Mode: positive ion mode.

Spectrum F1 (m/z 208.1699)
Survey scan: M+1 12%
136.0754 [6.7] C8H10NO+ loss of C5H12
148.0759 [5.9]
162.0927 [24.0]
163.0968 [5.1]
165.1179 [6.3]
166.1171 [3.1]
176.1063 [17.3]
177.1104 [5.3]
177.1168 [10.3]
178.1226 [38.6] C11H16NO+ loss of C2H6
179.1256 [6.0]
192.1391 [72.4] C12H18NO+ loss of CH4
193.1460 [62.4]
194.1491 [3.9]
208.1694 [100.0] C13H22NO+ (precursor)
Tentative composition C13H22NO+. Elutes at 12.2 min. Collision energy 15.
Structure candidates for C13H21NO [M+H]+, most likely first: CC(C)(C)c1ccc(O)c(C(C)(C)C)n1 (in silico): 13%; none of these: 87%

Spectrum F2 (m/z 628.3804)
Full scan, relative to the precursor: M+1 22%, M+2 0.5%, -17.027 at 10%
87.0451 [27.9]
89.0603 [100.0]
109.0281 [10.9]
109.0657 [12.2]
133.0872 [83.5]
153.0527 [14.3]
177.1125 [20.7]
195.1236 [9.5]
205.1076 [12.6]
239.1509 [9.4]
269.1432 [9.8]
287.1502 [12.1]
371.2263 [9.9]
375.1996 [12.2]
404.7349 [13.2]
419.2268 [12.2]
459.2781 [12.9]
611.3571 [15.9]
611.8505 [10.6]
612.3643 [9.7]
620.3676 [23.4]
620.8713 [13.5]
Likely multiply charged ion. This ion alone may not settle the call. Elutes at 12.1 min. Collision energy 15.

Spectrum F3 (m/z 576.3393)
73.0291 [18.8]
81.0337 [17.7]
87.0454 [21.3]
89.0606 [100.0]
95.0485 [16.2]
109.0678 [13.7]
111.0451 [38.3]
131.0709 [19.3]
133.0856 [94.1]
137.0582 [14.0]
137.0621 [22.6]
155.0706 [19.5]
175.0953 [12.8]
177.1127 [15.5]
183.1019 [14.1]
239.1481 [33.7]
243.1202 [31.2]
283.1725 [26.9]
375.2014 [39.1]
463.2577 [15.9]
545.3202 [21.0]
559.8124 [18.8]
Likely multiply charged ion. This ion alone may not settle the call. The spectrum may be mixed. Elutes at 12.1 min. Collision energy 15.

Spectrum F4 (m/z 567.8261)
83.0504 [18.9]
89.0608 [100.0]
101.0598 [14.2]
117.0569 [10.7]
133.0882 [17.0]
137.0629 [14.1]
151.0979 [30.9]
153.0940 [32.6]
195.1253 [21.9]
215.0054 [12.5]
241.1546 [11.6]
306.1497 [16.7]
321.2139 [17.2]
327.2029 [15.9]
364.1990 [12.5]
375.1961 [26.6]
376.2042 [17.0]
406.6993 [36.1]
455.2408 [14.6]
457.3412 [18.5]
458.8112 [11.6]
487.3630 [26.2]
By mass alone: 89.0608 C4H9O2+, 83.0504 C5H7O+. Possible markers: 89.0608 (polyethylene glycol unit). The spectrum may be mixed. Elutes at 12.1 min. Collision energy 15.

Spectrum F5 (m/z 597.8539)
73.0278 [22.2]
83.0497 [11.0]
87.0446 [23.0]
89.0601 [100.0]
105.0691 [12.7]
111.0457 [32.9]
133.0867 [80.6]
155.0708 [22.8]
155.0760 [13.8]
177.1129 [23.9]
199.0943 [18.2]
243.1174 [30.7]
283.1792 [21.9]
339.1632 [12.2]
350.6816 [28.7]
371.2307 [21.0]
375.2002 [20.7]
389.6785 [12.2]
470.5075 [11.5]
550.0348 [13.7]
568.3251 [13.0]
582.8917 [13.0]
By mass alone: 89.0601 C4H9O2+, 87.0446 C4H7O2+, 73.0278 C3H5O2+. Possible markers: 89.0601 (polyethylene glycol unit). The spectrum may be mixed. Elutes at 12.1 min. Collision energy 15.

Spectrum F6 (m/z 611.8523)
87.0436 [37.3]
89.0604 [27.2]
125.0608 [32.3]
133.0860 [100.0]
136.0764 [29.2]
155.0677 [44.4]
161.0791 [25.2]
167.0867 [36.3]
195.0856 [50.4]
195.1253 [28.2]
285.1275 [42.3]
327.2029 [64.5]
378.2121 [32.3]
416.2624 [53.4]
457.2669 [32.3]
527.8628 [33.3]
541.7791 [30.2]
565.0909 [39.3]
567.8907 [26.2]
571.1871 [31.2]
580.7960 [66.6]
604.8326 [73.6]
By mass alone: 125.0608 C7H9O2+, 89.0604 C4H9O2+, 87.0436 C4H7O2+. Possible markers: 89.0604 (polyethylene glycol unit). The spectrum may be mixed. Elutes at 12.2 min. Collision energy 15.

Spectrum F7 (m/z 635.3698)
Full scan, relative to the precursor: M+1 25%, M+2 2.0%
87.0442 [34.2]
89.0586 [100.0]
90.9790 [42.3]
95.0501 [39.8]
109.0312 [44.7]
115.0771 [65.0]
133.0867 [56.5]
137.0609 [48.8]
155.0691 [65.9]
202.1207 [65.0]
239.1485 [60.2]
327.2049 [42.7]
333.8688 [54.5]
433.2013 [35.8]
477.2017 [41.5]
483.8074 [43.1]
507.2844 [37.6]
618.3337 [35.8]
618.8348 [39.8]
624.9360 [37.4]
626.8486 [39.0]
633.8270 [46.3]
Likely multiply charged ion. This ion alone may not settle the call. Elutes at 12.0 min. Collision energy 15.

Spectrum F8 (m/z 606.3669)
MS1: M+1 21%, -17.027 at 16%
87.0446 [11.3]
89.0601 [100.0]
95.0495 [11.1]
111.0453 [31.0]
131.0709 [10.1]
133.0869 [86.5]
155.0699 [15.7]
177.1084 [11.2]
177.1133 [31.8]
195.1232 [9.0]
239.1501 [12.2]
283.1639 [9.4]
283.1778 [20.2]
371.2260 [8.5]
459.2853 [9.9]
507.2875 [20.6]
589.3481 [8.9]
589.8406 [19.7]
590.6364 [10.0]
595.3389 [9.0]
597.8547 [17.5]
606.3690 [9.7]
Likely multiply charged ion. This ion alone may not settle the call. Elutes at 12.1 min. Collision energy 15.

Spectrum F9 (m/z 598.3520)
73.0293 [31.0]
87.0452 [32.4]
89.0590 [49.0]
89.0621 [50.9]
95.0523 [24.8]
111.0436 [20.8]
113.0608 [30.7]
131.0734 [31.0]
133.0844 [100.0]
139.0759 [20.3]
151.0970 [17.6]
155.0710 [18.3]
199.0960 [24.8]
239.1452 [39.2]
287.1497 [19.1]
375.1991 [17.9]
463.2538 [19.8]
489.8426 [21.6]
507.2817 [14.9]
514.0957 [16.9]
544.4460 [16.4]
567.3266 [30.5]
Likely multiply charged ion. This ion alone may not settle the call. The spectrum may be mixed. Elutes at 12.1 min. Collision energy 15.

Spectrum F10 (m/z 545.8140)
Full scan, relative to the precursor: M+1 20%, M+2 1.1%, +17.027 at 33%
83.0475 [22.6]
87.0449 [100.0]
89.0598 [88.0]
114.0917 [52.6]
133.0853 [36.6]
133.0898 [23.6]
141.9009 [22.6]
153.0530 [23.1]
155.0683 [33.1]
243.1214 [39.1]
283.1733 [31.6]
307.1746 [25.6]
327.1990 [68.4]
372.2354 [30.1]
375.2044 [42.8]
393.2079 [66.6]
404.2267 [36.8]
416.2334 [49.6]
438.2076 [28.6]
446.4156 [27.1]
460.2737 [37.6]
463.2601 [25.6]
By mass alone: 89.0598 C4H9O2+, 87.0449 C4H7O2+. Possible markers: 89.0598 (polyethylene glycol unit). Elutes at 12.0 min. Collision energy 15.

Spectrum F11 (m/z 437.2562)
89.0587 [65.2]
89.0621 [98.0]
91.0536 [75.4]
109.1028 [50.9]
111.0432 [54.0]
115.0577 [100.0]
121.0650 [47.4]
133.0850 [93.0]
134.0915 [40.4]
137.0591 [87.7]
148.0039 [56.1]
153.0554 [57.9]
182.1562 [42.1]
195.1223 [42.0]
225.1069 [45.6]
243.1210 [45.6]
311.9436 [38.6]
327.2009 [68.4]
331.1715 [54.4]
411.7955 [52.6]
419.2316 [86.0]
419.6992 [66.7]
Likely multiply charged ion. This ion alone may not settle the call. The spectrum may be mixed. Elutes at 12.1 min. Collision energy 15.

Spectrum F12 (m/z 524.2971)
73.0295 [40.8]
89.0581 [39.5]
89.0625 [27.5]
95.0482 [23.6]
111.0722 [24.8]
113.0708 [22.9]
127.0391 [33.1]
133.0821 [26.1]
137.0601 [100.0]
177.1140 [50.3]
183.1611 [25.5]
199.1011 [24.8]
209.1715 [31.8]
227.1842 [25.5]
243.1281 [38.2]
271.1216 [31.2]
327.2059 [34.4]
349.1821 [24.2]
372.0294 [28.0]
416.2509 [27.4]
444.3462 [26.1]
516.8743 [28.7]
Likely multiply charged ion. This ion alone may not settle the call. The spectrum may be mixed. Elutes at 12.1 min. Collision energy 15.

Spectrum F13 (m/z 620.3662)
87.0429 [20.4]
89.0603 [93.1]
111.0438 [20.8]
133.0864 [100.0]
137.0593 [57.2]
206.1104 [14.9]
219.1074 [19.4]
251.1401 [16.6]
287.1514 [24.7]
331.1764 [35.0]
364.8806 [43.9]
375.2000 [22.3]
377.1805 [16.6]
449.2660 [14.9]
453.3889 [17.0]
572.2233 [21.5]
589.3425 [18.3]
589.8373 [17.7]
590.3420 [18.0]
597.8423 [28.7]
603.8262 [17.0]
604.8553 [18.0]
Likely multiply charged ion. This ion alone may not settle the call. The spectrum may be mixed. Elutes at 12.2 min. Collision energy 15.

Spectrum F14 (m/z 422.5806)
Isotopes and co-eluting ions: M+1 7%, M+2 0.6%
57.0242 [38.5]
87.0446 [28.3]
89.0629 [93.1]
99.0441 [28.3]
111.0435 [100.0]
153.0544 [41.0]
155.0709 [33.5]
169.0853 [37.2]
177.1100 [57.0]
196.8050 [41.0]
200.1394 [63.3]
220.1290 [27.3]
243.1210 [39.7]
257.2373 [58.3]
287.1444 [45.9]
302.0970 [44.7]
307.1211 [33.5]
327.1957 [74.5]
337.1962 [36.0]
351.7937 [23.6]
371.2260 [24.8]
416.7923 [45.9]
Likely multiply charged ion. This ion alone may not settle the call. Elutes at 12.1 min. Collision energy 15.

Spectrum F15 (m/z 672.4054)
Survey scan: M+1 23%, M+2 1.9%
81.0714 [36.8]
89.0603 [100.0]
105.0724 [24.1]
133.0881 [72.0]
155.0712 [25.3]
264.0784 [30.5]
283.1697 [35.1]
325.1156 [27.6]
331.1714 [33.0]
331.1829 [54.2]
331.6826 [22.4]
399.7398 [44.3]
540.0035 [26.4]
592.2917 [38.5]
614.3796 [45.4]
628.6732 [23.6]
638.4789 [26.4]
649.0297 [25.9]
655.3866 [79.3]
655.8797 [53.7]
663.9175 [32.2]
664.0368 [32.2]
Likely multiply charged ion. This ion alone may not settle the call. Elutes at 12.1 min. Collision energy 15.

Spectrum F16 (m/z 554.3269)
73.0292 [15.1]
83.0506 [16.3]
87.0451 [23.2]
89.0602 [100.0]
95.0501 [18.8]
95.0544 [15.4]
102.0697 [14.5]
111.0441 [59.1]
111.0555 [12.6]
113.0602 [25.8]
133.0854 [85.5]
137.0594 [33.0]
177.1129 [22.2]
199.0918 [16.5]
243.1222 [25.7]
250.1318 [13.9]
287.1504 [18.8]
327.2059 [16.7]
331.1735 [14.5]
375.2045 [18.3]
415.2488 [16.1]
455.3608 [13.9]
Likely multiply charged ion. This ion alone may not settle the call. The spectrum may be mixed. Elutes at 12.0 min. Collision energy 15.

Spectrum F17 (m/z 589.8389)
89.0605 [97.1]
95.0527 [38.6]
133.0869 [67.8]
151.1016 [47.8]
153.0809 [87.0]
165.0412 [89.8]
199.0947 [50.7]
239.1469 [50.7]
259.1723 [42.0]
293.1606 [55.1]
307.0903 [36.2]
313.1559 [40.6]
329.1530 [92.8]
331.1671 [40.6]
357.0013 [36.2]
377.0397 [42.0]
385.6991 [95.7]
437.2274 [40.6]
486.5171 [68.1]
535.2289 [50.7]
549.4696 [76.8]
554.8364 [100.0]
By mass alone: 89.0605 C4H9O2+. Possible markers: 89.0605 (polyethylene glycol unit). The spectrum may be mixed. Elutes at 12.1 min. Collision energy 15.

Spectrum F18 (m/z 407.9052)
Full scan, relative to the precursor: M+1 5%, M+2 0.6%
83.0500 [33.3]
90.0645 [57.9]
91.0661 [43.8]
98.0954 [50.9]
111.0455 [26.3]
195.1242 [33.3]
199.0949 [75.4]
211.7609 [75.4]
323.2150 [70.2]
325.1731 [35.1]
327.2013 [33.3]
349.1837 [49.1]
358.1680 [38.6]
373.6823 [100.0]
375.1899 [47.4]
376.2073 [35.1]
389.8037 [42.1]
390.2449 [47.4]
Likely multiply charged ion. This ion alone may not settle the call. Elutes at 12.1 min. Collision energy 15.

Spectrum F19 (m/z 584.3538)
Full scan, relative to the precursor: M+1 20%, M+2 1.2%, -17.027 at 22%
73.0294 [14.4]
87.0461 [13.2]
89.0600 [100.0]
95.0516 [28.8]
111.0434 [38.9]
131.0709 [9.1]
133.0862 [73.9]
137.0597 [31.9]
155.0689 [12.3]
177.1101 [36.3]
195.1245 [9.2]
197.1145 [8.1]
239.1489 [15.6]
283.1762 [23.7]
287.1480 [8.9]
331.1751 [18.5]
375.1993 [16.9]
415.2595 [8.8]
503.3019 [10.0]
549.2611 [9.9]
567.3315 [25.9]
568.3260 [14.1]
Likely multiply charged ion. This ion alone may not settle the call. Elutes at 12.0 min. Collision energy 15.

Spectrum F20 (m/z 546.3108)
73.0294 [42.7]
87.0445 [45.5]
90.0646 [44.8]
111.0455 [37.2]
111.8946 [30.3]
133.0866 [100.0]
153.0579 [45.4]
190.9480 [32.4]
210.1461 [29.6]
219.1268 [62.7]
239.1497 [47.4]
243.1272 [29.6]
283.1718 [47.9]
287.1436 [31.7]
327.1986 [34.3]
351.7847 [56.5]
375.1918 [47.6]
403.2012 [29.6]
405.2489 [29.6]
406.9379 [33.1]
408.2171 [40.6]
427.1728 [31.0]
Likely multiply charged ion. This ion alone may not settle the call. The spectrum may be mixed. Elutes at 12.2 min. Collision energy 15.

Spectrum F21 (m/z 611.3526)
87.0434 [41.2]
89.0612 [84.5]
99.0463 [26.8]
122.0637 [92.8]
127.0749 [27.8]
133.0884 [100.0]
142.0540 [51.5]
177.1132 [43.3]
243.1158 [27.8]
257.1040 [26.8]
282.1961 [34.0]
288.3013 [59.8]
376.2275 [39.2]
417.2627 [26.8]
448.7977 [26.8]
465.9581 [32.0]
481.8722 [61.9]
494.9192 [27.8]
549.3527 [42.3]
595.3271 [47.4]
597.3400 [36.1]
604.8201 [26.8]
By mass alone: 89.0612 C4H9O2+, 87.0434 C4H7O2+. Possible markers: 89.0612 (polyethylene glycol unit). The spectrum may be mixed. Elutes at 12.1 min. Collision energy 15.

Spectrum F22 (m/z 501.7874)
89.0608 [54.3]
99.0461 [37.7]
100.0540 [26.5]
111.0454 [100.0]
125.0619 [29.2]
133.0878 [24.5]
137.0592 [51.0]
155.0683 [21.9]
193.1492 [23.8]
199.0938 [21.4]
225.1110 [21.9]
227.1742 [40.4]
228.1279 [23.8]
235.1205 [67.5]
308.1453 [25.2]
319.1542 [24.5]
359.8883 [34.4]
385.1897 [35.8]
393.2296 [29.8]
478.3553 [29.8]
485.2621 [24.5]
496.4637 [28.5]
By mass alone: 111.0454 C6H7O2+, 89.0608 C4H9O2+. Possible markers: 89.0608 (polyethylene glycol unit). The spectrum may be mixed. Elutes at 12.1 min. Collision energy 15.

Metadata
MS platform: Waters SYNAPT G2-S
